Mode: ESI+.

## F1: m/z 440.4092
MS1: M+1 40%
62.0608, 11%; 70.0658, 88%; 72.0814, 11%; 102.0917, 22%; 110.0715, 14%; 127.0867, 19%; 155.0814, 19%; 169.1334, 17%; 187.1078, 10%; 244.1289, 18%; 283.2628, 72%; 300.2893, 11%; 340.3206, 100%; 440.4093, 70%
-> Ion formula probably C27H54NO3+. tR 134 s. CE 35.

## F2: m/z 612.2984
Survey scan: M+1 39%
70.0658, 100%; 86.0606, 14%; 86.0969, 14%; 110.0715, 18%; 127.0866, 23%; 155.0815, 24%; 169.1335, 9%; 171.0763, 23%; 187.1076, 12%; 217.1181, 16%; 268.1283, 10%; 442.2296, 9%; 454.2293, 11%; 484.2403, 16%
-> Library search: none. No confident formula. Low-mass fragments fit 171.0763 C7H11N2O3+, 155.0815 C7H11N2O2+, 127.0866 C6H11N2O+, 110.0715 C5H8N3+, 86.0969 C5H12N+, 86.0606 C4H8NO+, 70.0658 C4H8N+. Commonly read as 110.0715 (histidine immonium), 70.0658 (proline immonium), though other structures fit. tR 132 s. CE 35.

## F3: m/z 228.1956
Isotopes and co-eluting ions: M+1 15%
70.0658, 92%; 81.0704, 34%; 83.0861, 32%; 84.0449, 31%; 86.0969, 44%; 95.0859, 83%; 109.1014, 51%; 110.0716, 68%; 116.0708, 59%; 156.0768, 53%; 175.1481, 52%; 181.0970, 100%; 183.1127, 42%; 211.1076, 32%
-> The ion is C13H26NO2+. Confidence 0.99. tR 137 s. CE 35.
Assigned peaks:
70.0658: C4H8N+
81.0704: C6H9+
83.0861: C6H11+
84.0449: C4H6NO+
86.0969: C5H12N+
95.0859: C7H11+
109.1014: C8H13+
116.0708: C5H10NO2+
175.1481: C13H19+

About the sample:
Organism: Bacteroides thetaiotaomicron
MS platform: Thermo Q-Exactive HF
Treatment: 13C-labelled inulin tracer
Time: 24 h
Material: microbial cells
Strain: ATCC 29148
Method: HILIC-HRMS
Sample metadata: sample source: Bacteroides thetaiotaomicron cells
Data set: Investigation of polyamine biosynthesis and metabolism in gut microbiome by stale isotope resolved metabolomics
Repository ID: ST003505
